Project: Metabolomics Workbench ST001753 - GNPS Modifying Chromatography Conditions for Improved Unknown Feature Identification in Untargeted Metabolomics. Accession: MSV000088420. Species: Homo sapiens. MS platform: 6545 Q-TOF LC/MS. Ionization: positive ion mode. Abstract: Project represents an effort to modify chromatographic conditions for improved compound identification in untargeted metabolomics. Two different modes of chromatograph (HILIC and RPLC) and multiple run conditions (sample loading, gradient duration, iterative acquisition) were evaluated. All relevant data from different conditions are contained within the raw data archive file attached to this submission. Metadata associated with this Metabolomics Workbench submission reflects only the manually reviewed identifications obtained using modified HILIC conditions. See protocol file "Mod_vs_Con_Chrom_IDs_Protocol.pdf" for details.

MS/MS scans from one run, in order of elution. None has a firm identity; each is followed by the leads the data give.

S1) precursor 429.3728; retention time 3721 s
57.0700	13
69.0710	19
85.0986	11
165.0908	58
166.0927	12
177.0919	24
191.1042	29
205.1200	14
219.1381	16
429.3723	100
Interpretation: The ion is C29H49O2+.

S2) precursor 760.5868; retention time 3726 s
184.0730	100	C5H15NO4P+
760.5852	81	C42H83NO8P+ precursor
Interpretation: Likely formula C42H82NO8P ([M+H]+, ion C42H83NO8P+). Likely class: Glycerophospholipids.

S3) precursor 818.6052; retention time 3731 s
98.9854	9
184.0728	100	C5H15NO4P+
818.6056	89	C48H85NO7P+ precursor
Interpretation: Ion formula probably C48H85NO7P+. Likely class: Glycerophospholipids.

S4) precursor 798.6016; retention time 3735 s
60.0814	11	C3H10N+
184.0735	100	C5H15NO4P+
185.0767	4
460.0871	4
798.6014	85	C45H85NO8P+ precursor
Interpretation: Likely formula C45H84NO8P ([M+H]+, ion C45H85NO8P+). Likely class: Glycerophospholipids.

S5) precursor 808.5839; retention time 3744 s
86.0953	6	C5H12N+
95.0855	4	C7H11+
124.9979	3
146.9790	1
184.0720	25
625.5161	9
626.5191	2
670.6882	1
749.5117	17
808.5786	100	C44H84NNaO8P+ precursor
Interpretation: Ion formula probably C44H84NNaO8P+. Another ion of the same compound would help confirm this.

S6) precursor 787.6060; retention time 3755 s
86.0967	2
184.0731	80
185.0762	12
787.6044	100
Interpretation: Ion formula probably C44H85NO8P+. The selected precursor is its M+1 isotope peak.

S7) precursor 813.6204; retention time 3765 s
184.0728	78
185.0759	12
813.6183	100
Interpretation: Lipid PC 38:3 (C46H86NO8P, [M+H]+); chains and positions are not fixed. The selected precursor is its M+1 isotope peak.

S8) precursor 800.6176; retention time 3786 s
184.0727	100	C5H15NO4P+
185.0779	2
186.0761	2
800.6169	90	C45H87NO8P+ precursor
Interpretation: Ion formula probably C45H87NO8P+. Likely class: Glycerophospholipids.

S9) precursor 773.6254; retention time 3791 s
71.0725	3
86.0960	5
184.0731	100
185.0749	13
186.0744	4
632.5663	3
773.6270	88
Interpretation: Tentatively the lipid PC O-36:2 (C44H86NO7P, [M+H]+). The selected precursor is its M+1 isotope peak.

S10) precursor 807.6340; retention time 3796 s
86.0964	10	C5H12N+
184.0704	8
492.3716	3
624.5634	7
691.3953	2
748.5605	19	C42H80NNaO6P+ loss of C3H9N
748.8445	1
749.5481	3
749.5734	3
807.6342	100	C45H89N2NaO6P+ precursor
Interpretation: Likely formula C45H89N2O6P ([M+Na]+, ion C45H89N2NaO6P+).

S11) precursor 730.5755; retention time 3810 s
44.0500	7	C2H6N+
81.0691	3
339.2877	100	C21H39O3+
340.2920	6
392.2927	46
393.2946	5
466.3276	3
589.5543	14	C39H73O3+ loss of C2H8NO4P
730.5734	10	C41H81NO7P+ precursor
Interpretation: Tentatively the lipid PE O-36:2 (C41H80NO7P, [M+H]+).

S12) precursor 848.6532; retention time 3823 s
184.0728	81	C5H15NO4P+
848.6525	100	C50H91NO7P+ precursor
Interpretation: Likely formula C50H90NO7P ([M+H]+, ion C50H91NO7P+).

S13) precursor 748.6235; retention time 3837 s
184.0726	100	C5H15NO4P+
748.6197	67	C42H87NO7P+ precursor
Interpretation: Probably PC O-34:0, C42H86NO7P, as [M+H]+.

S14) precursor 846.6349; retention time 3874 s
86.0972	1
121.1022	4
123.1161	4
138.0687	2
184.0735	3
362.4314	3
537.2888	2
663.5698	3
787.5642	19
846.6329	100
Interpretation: The ion is C48H90NNaO7P+. This scan alone may not settle the call.

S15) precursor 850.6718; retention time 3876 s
184.0725	88	C5H15NO4P+
850.6680	100	C50H93NO7P+ precursor
Interpretation: Probably PC O-42:5, C50H92NO7P, as [M+H]+.

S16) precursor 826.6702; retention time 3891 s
184.0730	100	C5H15NO4P+
826.6680	40	C48H93NO7P+ precursor
Interpretation: Likely formula C48H92NO7P ([M+H]+, ion C48H93NO7P+). Likely class: Glycerophospholipids. This scan alone may not settle the call.

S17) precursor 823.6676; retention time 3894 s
86.0960	3	C5H12N+
146.9806	1
184.0715	1
640.5997	6
764.5912	15	C43H84NNaO6P+ loss of C3H9N
765.5919	2
823.6657	100	C46H93N2NaO6P+ precursor
Interpretation: Likely formula C46H93N2O6P ([M+Na]+, ion C46H93N2NaO6P+). Likely class: Sphingolipids.

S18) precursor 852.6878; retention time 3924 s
86.0965	2
184.0728	73	C5H15NO4P+
575.5020	2
852.6833	100	C50H95NO7P+ precursor
Interpretation: Likely formula C50H94NO7P ([M+H]+, ion C50H95NO7P+).

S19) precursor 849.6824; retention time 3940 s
86.0965	5	C5H12N+
104.1064	1	C5H14NO+
146.9785	2
184.0725	22
186.2199	2
533.3618	1
666.6158	3
790.6029	14	C45H86NNaO6P+ loss of C3H9N
791.6018	3	C44H85N2NaO6P+ loss of C4H10
849.6790	100	C48H95N2NaO6P+ precursor
Interpretation: Ion formula probably C48H95N2NaO6P+.

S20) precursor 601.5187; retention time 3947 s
67.0535	8	C5H7+
95.0846	4	C7H11+
109.1000	10	C8H13+
111.1151	5
121.1015	9	C9H13+
137.1306	6
263.2364	8	C18H31O+
264.2346	4
265.2522	5	C18H33O+
601.5191	100	C39H69O4+ precursor
Interpretation: Ion formula probably C39H69O4+. This scan alone may not settle the call.

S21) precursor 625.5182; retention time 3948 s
55.0549	10	C4H7+
67.0533	15	C5H7+
95.0852	17	C7H11+
119.0850	6	C9H11+
123.0784	6
131.0822	9
247.2384	7
339.2880	50	C21H39O3+
341.2957	8
625.5178	100	C41H69O4+ precursor
Interpretation: Ion formula probably C41H69O4+. Likely class: Glycerolipids.

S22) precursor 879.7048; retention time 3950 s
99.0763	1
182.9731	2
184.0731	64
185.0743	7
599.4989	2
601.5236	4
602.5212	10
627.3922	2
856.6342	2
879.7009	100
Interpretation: Lipid PC O-44:5 (C52H96NO7P, [M+H]+); chains and positions are not fixed. The selected precursor is its M+1 isotope peak.

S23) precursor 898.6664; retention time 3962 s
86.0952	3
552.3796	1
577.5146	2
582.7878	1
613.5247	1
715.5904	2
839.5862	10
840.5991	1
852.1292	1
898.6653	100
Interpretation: Ion formula probably C52H94NNaO7P+.

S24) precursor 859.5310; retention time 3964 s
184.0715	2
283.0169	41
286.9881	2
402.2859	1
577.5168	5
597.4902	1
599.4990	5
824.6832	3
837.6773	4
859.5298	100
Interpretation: Ion formula probably C43H81NaO13P+. This scan alone may not settle the call.

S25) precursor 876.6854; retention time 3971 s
86.0958	2
184.0723	71	C5H15NO4P+
876.6826	100	C52H95NO7P+ precursor
Interpretation: Likely formula C52H94NO7P ([M+H]+, ion C52H95NO7P+). Likely class: Glycerophospholipids.

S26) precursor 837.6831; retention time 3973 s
86.0960	1	C5H12N+
146.9811	1	C2H5NaO4P+
184.0707	1
265.2536	1
577.5184	10
578.5219	2
654.6145	6
778.6069	16	C44H86NNaO6P+ loss of C3H9N
779.6128	1
837.6806	100	C47H95N2NaO6P+ precursor
Interpretation: Likely formula C47H95N2O6P ([M+Na]+, ion C47H95N2NaO6P+).

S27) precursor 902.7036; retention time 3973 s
184.0725	58	C5H15NO4P+
867.7066	1
902.6993	100	C54H97NO7P+ precursor
Interpretation: Probably PC O-46:7, C54H96NO7P, as [M+H]+.

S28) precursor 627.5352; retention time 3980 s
57.0701	5	C4H9+
67.0548	4	C5H7+
69.0698	4	C5H9+
71.0855	5	C5H11+
91.0537	5	C7H7+
95.0843	4	C7H11+
133.1006	4	C10H13+
203.1792	7	C15H23+
341.3036	38	C21H41O3+
627.5331	100	C41H71O4+ precursor
Interpretation: Ion formula probably C41H71O4+.

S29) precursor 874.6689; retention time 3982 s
57.0700	1	C4H9+
86.0959	3	C5H12N+
146.9821	2	C2H5NaO4P+
603.4651	1
669.6130	1
691.5984	2
815.5902	15	C47H85NaO7P+ loss of C3H9N
816.5934	2
874.6645	100	C50H94NNaO7P+ precursor
Interpretation: Tentatively the lipid PC O-42:4 (C50H94NO7P, [M+Na]+). Another ion of the same compound would help confirm this.

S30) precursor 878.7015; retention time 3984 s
184.0729	66	C5H15NO4P+
878.6992	100	C52H97NO7P+ precursor
Interpretation: Likely formula C52H96NO7P ([M+H]+, ion C52H97NO7P+).

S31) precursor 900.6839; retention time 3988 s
69.0705	1	C5H9+
86.0963	2	C5H12N+
97.1006	1	C7H13+
146.9815	1	C2H5NaO4P+
695.6351	1
717.6128	1
841.6073	11	C49H87NaO7P+ loss of C3H9N
842.6089	2
900.6812	100	C52H96NNaO7P+ precursor
Interpretation: Probably PC O-44:5, C52H96NO7P, as [M+Na]+. Another ion of the same compound would help confirm this.

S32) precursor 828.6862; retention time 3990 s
184.0726	100	C5H15NO4P+
828.6827	66	C48H95NO7P+ precursor
Interpretation: Likely formula C48H94NO7P ([M+H]+, ion C48H95NO7P+). This scan alone may not settle the call.

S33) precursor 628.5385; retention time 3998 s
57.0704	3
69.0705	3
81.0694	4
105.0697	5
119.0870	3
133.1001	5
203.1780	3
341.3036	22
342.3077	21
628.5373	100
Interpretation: Low-mass fragments fit 105.0697 C8H9+, 81.0694 C6H9+, 69.0705 C5H9+, 57.0704 C4H9+.

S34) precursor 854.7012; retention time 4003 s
184.0724	81	C5H15NO4P+
854.6985	100	C50H97NO7P+ precursor
Interpretation: Likely formula C50H96NO7P ([M+H]+, ion C50H97NO7P+). Likely class: Glycerophospholipids.
